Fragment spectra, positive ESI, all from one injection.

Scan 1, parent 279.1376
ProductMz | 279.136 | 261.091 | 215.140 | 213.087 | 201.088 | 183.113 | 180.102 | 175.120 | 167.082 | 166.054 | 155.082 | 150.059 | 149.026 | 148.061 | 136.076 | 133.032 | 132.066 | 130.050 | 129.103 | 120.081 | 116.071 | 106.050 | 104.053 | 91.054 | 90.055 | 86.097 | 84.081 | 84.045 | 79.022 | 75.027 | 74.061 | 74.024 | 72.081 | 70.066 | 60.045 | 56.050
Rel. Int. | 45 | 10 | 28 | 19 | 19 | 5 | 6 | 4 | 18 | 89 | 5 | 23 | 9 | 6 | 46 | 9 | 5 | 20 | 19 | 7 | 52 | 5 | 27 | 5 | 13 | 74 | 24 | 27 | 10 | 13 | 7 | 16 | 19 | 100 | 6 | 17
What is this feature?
By mass alone: 148.061 C5H10NO4+, 130.050 C5H8NO3+, 129.103 C6H13N2O+, 120.081 C8H10N+, 116.071 C5H10NO2+, 106.050 C3H8NO3+, 91.054 C7H7+, 90.055 C3H8NO2+, 86.097 C5H12N+, 84.081 C5H10N+, 84.045 C4H6NO+, 74.061 C3H8NO+, 74.024 C2H4NO2+, 72.081 C4H10N+, 70.066 C4H8N+, 60.045 C2H6NO+, 56.050 C3H6N+. Often a marker: 86.097 (leucine or isoleucine immonium), 84.081 (lysine or pipecolate immonium), 84.045 (glutamate or glutamine fragment); isomers are possible. Formula candidates: C11H23N2O4S+ (96% of fragment height). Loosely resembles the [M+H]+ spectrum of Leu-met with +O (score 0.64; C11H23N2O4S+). Eluted at 52 s.

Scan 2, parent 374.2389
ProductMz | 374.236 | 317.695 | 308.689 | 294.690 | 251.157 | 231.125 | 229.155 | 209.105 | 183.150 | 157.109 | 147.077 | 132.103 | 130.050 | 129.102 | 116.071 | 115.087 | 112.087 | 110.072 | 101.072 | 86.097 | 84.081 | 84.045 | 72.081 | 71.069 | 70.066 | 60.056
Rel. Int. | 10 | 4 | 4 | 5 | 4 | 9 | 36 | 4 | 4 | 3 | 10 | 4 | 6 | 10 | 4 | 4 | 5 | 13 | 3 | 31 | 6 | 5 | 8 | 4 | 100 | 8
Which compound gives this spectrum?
By mass alone: 147.077 C5H11N2O3+, 130.050 C5H8NO3+, 129.102 C6H13N2O+, 110.072 C5H8N3+, 86.097 C5H12N+, 84.081 C5H10N+, 72.081 C4H10N+, 70.066 C4H8N+. Often a marker: 86.097 (leucine or isoleucine immonium), 70.066 (proline immonium); isomers are possible. Eluted at 55 s.

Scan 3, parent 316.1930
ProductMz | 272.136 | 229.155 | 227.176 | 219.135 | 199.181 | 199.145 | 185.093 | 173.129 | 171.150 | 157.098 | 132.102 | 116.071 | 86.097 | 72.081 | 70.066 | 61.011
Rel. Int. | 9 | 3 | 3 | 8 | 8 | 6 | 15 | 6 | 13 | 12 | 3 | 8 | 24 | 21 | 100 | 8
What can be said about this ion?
By mass alone: 116.071 C5H10NO2+, 86.097 C5H12N+, 72.081 C4H10N+, 70.066 C4H8N+. Often a marker: 86.097 (leucine or isoleucine immonium), 70.066 (proline immonium); isomers are possible. Eluted at 91 s.

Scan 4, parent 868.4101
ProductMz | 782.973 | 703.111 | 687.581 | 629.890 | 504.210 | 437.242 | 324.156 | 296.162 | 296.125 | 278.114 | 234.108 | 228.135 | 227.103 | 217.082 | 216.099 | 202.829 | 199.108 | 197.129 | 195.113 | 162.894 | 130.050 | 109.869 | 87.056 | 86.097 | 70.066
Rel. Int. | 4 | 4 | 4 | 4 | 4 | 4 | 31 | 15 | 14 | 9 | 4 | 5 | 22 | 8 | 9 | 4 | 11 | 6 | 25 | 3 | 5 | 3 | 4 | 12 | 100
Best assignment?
Likely formula C37H57N9O15 ([M+H]+, ion C37H58N9O15+). Confidence 0.85. Eluted at 268 s.
Fragment ions: 70.066 C4H8N+; 86.097 C5H12N+; 130.050 C5H8NO3+; 195.113 C10H15N2O2+; 197.129 C10H17N2O2+; 199.108 C9H15N2O3+; 217.082 C8H13N2O5+; 227.103 C10H15N2O4+; 228.135 C10H18N3O3+; 278.114 C13H16N3O4+

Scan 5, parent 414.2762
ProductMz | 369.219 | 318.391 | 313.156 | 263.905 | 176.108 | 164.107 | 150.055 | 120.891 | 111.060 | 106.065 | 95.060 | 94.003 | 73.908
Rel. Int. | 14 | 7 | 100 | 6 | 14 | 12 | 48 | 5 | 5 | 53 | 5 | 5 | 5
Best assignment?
Ion formula probably C24H36N3O3+. Confidence 0.67. Eluted at 653 s.
Fragment ions: 94.003 C3N3O+; 95.060 C5H7N2+; 106.065 C7H8N+; 150.055 C8H8NO2+; 164.107 C10H14NO+; 176.108 C11H14NO+; 313.156 C18H21N2O3+ (C6H15N lost); 369.219 C22H29N2O3+ (C2H7N lost)

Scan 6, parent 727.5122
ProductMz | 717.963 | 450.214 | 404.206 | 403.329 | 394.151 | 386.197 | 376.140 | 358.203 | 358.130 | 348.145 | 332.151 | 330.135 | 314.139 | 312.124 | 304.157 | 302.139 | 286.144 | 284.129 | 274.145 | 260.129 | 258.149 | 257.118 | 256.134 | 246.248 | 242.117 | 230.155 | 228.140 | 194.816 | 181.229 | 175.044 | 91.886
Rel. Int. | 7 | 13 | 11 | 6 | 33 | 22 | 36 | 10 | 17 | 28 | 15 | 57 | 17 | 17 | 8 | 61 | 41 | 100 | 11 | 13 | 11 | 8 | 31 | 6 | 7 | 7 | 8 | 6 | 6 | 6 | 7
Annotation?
Formula candidates: C39H71N2O10+ (96% of fragment height). Assuming C39H71N2O10+: assigned ions: 394.151 C19H24NO8+, 386.197 C22H28NO5+, 376.140 C19H22NO7+, 358.203 C21H28NO4+, 358.130 C19H20NO6+, 348.145 C18H22NO6+, 332.151 C18H22NO5+, 330.135 C18H20NO5+, 314.139 C18H20NO4+, 312.124 C18H18NO4+, 302.139 C17H20NO4+, 286.144 C17H20NO3+, 284.129 C17H18NO3+, 274.145 C16H20NO3+, 260.129 C15H18NO3+, 258.149 C16H20NO2+, 257.118 C16H17O3+, 256.134 C16H18NO2+, 242.117 C15H16NO2+, 230.155 C15H20NO+. Eluted at 734 s.

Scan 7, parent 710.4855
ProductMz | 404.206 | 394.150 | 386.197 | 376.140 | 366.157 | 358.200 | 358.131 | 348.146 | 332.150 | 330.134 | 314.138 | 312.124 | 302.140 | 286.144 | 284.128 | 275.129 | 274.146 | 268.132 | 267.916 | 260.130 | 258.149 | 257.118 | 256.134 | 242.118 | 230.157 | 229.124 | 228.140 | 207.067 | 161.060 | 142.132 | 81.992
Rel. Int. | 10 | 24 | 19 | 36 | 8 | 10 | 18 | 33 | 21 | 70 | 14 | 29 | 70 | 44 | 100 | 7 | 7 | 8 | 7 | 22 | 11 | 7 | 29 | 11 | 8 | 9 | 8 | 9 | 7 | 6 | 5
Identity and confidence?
Formula candidates: C39H68NO10+ (89% of fragment height). Assuming C39H68NO10+: fragment formulas: 386.197 C22H28NO5+, 376.140 C19H22NO7+, 358.131 C19H20NO6+, 348.146 C18H22NO6+, 332.150 C18H22NO5+, 330.134 C18H20NO5+, 314.138 C18H20NO4+, 312.124 C18H18NO4+, 302.140 C17H20NO4+, 286.144 C17H20NO3+, 284.128 C17H18NO3+, 275.129 C16H19O4+, 260.130 C15H18NO3+, 258.149 C16H20NO2+, 257.118 C16H17O3+, 256.134 C16H18NO2+, 242.118 C15H16NO2+, 207.067 C11H11O4+, 161.060 C10H9O2+, 81.992 C3NO2+. Eluted at 734 s.

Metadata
Acquired on: Q Exactive
Preparation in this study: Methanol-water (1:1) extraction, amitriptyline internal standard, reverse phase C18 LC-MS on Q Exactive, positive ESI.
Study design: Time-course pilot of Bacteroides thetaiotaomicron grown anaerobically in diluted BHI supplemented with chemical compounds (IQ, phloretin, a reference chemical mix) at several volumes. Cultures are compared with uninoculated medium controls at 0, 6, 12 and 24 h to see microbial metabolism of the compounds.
Time: 24 h
Medium: diluted BHI
Method: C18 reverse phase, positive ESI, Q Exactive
Extract: methanol-water (1:1)
Setting: anaerobic
Treatment: none (BHI only)
Run type: medium control
Dataset: Bacteroides thetaiotaomicron
